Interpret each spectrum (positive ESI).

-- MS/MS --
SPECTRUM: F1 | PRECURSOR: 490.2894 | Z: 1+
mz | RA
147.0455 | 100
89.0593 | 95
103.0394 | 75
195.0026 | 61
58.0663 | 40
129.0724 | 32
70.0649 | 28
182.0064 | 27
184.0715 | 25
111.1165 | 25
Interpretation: Likely formula C22H46NO7P ([M+Na]+, ion C22H46NNaO7P+). Likely class: Glycerophospholipids. A better scan would help confirm this. RT 3.0 min.

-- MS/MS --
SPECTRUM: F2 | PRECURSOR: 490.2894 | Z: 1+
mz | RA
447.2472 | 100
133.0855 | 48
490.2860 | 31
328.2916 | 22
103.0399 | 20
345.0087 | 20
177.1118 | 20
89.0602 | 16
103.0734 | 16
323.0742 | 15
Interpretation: Likely formula C22H46NO7P ([M+Na]+, ion C22H46NNaO7P+). Likely class: Glycerophospholipids. RT 3.0 min.

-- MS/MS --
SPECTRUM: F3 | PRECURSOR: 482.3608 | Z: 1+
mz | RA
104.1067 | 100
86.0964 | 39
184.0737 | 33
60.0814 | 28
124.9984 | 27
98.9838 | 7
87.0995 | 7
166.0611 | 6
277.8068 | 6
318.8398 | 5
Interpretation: Likely formula C24H52NO6P ([M+H]+, ion C24H53NO6P+). RT 3.0 min.

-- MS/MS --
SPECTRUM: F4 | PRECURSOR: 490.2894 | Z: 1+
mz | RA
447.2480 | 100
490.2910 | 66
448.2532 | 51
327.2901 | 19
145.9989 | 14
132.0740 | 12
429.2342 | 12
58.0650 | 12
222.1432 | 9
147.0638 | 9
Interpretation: Likely formula C22H46NO7P ([M+Na]+, ion C22H46NNaO7P+). Likely class: Glycerophospholipids. A better scan would help confirm this. RT 3.0 min.

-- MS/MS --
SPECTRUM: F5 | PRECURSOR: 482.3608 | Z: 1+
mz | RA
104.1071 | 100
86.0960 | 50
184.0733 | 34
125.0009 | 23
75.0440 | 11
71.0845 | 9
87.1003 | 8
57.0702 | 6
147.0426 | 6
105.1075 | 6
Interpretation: Main product ions: 184.0733 C5H15NO4P+, 104.1071 C5H14NO+, 86.0960 C5H12N+, 75.0440 C3H7O2+. Likely formula C24H52NO6P ([M+H]+, ion C24H53NO6P+). Likely class: Glycerophospholipids. RT 3.0 min.

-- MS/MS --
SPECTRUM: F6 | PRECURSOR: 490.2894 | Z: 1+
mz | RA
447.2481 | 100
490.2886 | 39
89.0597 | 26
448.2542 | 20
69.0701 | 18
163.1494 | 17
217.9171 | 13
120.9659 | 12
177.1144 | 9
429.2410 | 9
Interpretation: Likely formula C22H46NO7P ([M+Na]+, ion C22H46NNaO7P+). Likely class: Glycerophospholipids. RT 3.0 min.

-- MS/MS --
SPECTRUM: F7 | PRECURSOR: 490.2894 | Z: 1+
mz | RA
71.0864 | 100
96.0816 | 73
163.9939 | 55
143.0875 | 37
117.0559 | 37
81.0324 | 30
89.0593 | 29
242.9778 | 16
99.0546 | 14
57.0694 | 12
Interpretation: Likely formula C22H46NO7P ([M+Na]+, ion C22H46NNaO7P+). Likely class: Glycerophospholipids. A better scan would help confirm this. RT 3.0 min.

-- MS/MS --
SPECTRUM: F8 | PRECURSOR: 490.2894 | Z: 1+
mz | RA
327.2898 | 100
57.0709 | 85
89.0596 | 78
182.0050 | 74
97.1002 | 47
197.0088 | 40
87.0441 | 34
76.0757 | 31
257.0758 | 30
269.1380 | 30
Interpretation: Tentatively the lipid LPE 17:0 (C22H46NO7P, [M+Na]+). A better scan would help confirm this. RT 3.0 min.

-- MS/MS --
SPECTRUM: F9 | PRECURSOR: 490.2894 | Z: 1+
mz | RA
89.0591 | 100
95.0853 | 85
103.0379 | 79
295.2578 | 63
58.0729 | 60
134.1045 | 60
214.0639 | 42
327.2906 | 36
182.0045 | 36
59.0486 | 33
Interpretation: Best ion formula, uncertain: C22H46NNaO7P+. A better scan would help confirm this. RT 3.0 min.

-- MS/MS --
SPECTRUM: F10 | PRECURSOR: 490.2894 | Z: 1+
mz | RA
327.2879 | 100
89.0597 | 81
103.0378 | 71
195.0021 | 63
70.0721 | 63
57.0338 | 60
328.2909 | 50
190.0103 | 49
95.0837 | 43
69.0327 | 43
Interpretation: The ion is C22H46NNaO7P+. A better scan would help confirm this. RT 3.0 min.

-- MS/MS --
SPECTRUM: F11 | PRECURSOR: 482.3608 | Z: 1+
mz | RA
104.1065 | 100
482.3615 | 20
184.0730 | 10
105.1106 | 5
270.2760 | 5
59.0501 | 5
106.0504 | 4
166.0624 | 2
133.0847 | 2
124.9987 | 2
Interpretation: Probably LPC O-16:0, C24H52NO6P, as [M+H]+. A better scan would help confirm this. RT 3.0 min.

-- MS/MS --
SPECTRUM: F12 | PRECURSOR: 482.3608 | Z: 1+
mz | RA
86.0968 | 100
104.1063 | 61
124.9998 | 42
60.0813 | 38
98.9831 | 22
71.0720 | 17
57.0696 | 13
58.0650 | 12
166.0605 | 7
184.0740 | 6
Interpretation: Likely formula C24H52NO6P ([M+H]+, ion C24H53NO6P+). Likely class: Glycerophospholipids. RT 3.0 min.

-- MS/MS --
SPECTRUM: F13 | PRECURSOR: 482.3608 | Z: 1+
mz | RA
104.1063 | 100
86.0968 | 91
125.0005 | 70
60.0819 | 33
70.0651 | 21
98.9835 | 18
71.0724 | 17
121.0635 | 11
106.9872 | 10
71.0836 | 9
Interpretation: Likely formula C24H52NO6P ([M+H]+, ion C24H53NO6P+). Likely class: Glycerophospholipids. RT 3.0 min.

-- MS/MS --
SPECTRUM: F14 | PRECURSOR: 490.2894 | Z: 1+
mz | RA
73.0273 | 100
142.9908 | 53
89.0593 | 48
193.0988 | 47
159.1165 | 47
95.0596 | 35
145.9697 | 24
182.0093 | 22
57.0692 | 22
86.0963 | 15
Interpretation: The ion is C22H46NNaO7P+. A better scan would help confirm this. RT 3.0 min.

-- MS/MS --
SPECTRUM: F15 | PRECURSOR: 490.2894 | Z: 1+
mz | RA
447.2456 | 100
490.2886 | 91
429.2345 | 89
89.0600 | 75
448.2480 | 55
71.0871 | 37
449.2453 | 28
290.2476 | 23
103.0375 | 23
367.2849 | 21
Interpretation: Fragment formulas: 447.2456 C20H41NaO7P+, 290.2476 C19H32NO+, 89.0600 C4H9O2+. Probably LPE 17:0, C22H46NO7P, as [M+Na]+. RT 3.0 min.

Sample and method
Source: Tunicata
Mass spectrometer: 6545 Q-TOF LC/MS
Preparation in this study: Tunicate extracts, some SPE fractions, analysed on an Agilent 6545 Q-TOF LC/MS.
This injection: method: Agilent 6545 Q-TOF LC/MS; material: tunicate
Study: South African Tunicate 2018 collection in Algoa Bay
